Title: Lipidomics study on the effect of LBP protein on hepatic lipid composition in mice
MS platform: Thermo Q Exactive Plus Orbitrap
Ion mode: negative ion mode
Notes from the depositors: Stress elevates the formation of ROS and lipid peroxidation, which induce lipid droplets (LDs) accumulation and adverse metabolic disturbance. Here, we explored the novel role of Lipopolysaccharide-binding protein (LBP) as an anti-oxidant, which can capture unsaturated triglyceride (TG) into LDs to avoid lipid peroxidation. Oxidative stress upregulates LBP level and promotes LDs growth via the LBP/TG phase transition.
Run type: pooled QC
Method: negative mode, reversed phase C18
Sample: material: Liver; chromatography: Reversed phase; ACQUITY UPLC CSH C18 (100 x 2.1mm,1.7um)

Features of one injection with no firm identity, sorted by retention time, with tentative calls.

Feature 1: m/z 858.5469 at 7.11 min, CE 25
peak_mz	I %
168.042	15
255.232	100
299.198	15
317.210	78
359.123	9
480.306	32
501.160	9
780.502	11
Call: Tentatively the lipid PC 36:4;O2 (C44H80NO10P, [M+HCOO]-). (p = 0.61).
Assigned peaks: 168.042 C4H11NO4P-; 255.232 C16H31O2-; 317.210 C20H29O3-; 359.123 C16H24O7P-; 480.306 C23H47NO7P-

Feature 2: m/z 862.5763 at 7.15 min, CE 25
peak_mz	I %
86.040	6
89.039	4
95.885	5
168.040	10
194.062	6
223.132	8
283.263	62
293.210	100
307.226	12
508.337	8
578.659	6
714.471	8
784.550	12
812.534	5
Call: Tentatively the lipid PC 36:2;O2 (C44H84NO10P, [M+HCOO]-). (p = 0.51).
Assigned peaks: 89.039 C7H5-; 223.132 C13H19O3-; 283.263 C18H35O2-; 293.210 C18H29O3-; 307.226 C19H31O3-; 508.337 C25H51NO7P-

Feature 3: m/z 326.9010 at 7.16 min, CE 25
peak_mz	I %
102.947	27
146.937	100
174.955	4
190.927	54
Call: Reads as inorganic or metal-containing ion. (p = 0.80)

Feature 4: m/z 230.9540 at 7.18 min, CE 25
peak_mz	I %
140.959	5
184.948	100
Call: Reads as inorganic or metal-containing ion. (p = 0.80)

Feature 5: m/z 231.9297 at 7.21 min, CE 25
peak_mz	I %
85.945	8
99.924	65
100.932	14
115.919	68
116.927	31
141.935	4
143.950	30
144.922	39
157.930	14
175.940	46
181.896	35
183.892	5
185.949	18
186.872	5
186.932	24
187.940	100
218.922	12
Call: Reads as inorganic or metal-containing ion. (p = 0.80)

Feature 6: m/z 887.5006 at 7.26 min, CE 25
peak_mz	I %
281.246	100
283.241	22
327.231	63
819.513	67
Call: Tentative composition C47H77NaO12P-.
Assigned peaks: 281.246 C18H33O2-; 283.241 C21H31-; 327.231 C22H31O2-; 819.513 C46H76O10P- loss of CHNaO2

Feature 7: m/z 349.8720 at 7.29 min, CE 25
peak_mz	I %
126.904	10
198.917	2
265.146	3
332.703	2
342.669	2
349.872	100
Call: Reads as inorganic or metal-containing ion. (p = 0.65)

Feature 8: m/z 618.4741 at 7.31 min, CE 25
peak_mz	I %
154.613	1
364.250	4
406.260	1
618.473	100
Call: Likely formula C34H69NO6S ([M-H]-, ion C34H68NO6S-). Class: Fatty Acyls. This scan alone may not settle the call. (p = 0.73).
Possible structures for C34H69NO6S [M-H]- (probability): 0.35 Sulfobacin A, CC(C)CCCCCCCCCCCC(O)CC(=O)NC(CS(=O)(=O)O)C(O)CCCCCCCCCCCC(C)C; 0.65 not listed
Assigned peaks: 364.250 C18H38NO4S-; 406.260 C20H40NO5S-; 618.473 C34H68NO6S- precursor

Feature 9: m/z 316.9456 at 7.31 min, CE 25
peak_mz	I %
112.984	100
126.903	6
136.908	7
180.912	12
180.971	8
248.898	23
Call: Reads as inorganic or metal-containing ion. (p = 0.80) The spectrum may be mixed.

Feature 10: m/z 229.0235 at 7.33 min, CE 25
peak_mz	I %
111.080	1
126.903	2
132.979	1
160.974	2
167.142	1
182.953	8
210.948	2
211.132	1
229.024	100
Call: Reads as inorganic or metal-containing ion. (p = 0.80)

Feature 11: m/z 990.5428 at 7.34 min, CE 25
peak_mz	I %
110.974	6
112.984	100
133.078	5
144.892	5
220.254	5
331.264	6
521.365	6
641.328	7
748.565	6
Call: Tentative composition C54H82NNaO12P-. This ion alone may not settle the call. (p = 0.58).
Assigned peaks: 112.984 C2H2NaO4-

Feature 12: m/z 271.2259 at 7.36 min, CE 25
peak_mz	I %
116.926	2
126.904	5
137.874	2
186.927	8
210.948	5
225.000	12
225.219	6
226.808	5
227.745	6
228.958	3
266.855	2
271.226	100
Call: Tentative composition C16H31O3-.

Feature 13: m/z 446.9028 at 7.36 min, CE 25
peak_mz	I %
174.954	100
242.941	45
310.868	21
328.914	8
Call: Reads as inorganic or metal-containing ion. (p = 0.80)

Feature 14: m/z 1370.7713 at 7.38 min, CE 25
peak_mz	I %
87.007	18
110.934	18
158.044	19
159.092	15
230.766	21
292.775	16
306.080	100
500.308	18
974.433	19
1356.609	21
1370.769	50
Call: [M-H]- of C65H117N3O27; a weak lead is CCCCCCCCCCCCCC=CC(O)C(COC1OC(CO)C(OC2OC(CO)C(OC3OC(CO)C(O)C(O)C3NC(C)=O)C(OC3(C(=O)O)CC(O)C(NC(=O)CO)C(C(O)C(O)CO)O3)C2O)C(O)C1O)NC(=O)CCCCCCCCCCCCCCC or something close to it. This scan alone may not settle the call. (p = 0.52).
Possible structures for C65H117N3O27 [M-H]- (probability): 0.35 CCCCCCCCCCCCCC=CC(O)C(COC1OC(CO)C(OC2OC(CO)C(OC3OC(CO)C(O)C(O)C3NC(C)=O)C(OC3(C(=O)O)CC(O)C(NC(=O)CO)C(C(O)C(O)CO)O3)C2O)C(O)C1O)NC(=O)CCCCCCCCCCCCCCC; 0.65 not listed
Assigned peaks: 87.007 C3H3O3-; 158.044 C6H8NO4-; 159.092 C10H11N2-; 306.080 C11H16NO9-; 500.308 C28H42N3O5-; 974.433 C37H72N3O26-; 1370.769 C65H116N3O27- precursor

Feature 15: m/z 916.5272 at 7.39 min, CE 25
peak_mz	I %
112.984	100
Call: Tentative composition C48H80NNaO12P-. This ion alone may not settle the call. (p = 0.71).
Assigned peaks: 112.984 C2H2NaO4-

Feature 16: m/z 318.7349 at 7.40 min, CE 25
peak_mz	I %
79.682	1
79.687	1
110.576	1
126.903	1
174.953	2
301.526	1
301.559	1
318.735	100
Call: Reads as inorganic or metal-containing ion. This scan alone may not settle the call. (p = 0.78)

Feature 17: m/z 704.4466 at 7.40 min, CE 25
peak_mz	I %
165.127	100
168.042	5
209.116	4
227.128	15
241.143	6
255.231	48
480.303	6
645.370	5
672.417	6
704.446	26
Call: Probably PC 28:2;O2, C36H68NO10P, as [M-H]-. (p = 0.84).
Assigned peaks: 165.127 C11H17O-; 168.042 C4H11NO4P-; 209.116 C12H17O3-; 227.128 C12H19O4-; 241.143 C13H21O4-; 255.231 C16H31O2-; 645.370 C33H58O10P- loss of C3H9N; 704.446 C36H67NO10P- precursor

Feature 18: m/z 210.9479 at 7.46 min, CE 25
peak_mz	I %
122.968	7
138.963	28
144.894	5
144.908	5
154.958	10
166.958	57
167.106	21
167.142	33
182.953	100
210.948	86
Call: Reads as inorganic or metal-containing ion. (p = 0.80)

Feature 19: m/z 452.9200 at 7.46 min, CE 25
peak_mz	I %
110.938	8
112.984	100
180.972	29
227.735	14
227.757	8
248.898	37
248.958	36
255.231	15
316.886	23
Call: Reads as inorganic or metal-containing ion. (p = 0.80)

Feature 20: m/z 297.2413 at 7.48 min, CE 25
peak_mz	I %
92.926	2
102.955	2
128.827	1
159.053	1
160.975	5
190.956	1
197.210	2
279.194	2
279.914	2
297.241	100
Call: Tentative composition C18H33O3-. This scan alone may not settle the call.

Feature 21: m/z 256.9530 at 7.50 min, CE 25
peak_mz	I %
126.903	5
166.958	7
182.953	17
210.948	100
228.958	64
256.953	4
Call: Reads as inorganic or metal-containing ion. (p = 0.80)

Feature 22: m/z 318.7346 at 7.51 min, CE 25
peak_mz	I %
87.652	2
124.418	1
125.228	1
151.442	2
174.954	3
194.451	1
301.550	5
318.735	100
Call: Reads as inorganic or metal-containing ion. This scan alone may not settle the call. (p = 0.78)
